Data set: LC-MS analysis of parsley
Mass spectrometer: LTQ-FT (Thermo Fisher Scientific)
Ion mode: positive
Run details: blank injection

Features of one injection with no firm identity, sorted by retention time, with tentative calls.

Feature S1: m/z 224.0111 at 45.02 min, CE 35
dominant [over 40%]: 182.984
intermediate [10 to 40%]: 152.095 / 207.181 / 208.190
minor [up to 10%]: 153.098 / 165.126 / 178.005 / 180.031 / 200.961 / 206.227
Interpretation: Tentative formulas, best first: C10H7ClNO3+, score 0.08.

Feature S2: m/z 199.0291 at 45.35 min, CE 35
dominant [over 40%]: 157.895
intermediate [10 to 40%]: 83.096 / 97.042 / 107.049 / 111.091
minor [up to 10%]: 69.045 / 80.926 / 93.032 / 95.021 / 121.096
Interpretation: Fragments with one fitting formula: 69.045 C3H5N2+. The spectrum may be mixed.

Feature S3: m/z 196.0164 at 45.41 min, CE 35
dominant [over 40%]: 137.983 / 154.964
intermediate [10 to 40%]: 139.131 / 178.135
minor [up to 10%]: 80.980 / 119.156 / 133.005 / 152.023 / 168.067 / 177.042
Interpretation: Reads as inorganic or metal-containing ion. Confidence 0.80.
